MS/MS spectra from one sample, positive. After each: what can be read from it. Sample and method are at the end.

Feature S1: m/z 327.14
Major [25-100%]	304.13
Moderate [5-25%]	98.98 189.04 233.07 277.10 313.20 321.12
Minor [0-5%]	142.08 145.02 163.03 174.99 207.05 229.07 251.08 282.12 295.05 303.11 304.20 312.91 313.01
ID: Likely metal adduct ion.

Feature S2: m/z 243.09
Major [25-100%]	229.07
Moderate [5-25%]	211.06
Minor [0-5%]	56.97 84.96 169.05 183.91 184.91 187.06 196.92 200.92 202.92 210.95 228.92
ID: Likely metal adduct ion.

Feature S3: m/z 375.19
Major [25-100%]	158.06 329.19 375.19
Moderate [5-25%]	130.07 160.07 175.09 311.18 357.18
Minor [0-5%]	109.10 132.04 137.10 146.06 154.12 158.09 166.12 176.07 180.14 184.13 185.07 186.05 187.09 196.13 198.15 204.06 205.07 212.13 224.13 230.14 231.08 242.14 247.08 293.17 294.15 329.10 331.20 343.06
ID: Ion formula probably C20H27N2O5+.

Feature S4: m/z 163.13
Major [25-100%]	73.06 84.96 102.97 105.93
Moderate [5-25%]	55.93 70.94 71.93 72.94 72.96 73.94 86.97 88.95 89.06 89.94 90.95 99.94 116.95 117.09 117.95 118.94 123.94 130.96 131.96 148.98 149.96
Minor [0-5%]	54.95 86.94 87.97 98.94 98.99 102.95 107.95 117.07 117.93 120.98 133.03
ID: Likely inorganic or metal-containing ion.

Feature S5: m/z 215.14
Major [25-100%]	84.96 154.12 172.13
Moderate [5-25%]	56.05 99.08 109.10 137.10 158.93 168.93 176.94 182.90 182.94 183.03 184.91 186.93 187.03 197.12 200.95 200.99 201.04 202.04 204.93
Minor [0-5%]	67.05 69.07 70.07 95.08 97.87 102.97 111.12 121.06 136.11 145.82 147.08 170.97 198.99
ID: Ion formula probably C10H19N2O3+.
Possible structures for C10H18N2O3 [M+H]+ (probability): 0.10 Dethiobiotin, CC1NC(=O)NC1CCCCCC(=O)O; 0.90 something else

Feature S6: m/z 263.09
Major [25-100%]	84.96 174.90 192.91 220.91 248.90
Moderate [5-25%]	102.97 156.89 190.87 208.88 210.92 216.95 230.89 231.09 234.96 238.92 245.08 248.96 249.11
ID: Likely inorganic or metal-containing ion.

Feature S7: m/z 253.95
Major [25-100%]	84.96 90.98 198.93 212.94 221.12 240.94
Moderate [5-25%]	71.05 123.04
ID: Likely inorganic or metal-containing ion.

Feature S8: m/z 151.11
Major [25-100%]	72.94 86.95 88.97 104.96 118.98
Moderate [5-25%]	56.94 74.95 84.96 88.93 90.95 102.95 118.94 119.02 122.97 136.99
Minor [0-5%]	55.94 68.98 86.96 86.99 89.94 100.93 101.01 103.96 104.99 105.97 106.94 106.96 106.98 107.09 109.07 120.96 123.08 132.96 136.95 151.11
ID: Ion formula probably C10H15O+. Another ion of the same compound would help confirm this.

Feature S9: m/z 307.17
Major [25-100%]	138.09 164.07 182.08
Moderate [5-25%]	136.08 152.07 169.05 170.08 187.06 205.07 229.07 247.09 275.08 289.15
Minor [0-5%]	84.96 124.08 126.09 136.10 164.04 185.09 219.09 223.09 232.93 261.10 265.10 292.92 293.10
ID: C16H23N2O4+; most likely C16H22N2O4 as [M+H]+. No structure assigned.

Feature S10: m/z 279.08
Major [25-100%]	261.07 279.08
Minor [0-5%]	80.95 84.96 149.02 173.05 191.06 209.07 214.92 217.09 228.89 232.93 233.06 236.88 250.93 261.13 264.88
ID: Ion formula probably C12H16NaO6+.

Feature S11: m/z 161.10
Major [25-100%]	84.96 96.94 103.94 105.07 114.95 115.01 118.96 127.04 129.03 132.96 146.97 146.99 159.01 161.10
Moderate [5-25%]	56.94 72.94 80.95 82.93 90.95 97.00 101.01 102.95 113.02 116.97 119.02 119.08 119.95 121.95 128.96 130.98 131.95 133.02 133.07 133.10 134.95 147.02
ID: Ion formula probably C11H13O+. May be an in-source fragment.

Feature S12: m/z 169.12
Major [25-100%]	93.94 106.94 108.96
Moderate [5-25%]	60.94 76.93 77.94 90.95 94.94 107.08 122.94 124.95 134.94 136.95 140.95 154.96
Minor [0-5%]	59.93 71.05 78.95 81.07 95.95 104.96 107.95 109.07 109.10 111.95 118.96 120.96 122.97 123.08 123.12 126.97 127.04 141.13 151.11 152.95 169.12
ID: C10H17O2+; most likely C10H16O2 as [M+H]+. No structure assigned.

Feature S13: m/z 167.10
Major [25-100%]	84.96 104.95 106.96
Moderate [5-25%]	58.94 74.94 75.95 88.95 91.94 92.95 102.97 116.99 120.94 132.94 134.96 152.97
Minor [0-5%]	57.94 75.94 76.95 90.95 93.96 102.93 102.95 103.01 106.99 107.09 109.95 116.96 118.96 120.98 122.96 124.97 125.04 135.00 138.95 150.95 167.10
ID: Likely inorganic or metal-containing ion.

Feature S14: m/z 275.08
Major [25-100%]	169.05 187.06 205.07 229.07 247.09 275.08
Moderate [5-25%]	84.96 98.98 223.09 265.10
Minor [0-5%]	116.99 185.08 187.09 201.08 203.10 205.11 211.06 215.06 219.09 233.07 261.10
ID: Reads as calcium adduct ion (CaC10H19O6+).

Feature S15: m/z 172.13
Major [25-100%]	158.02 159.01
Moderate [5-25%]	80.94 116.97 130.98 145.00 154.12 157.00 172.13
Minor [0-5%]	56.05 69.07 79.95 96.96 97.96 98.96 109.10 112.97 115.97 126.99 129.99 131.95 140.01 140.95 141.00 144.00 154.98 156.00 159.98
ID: Ion formula probably C9H18NO2+. May be an in-source fragment.
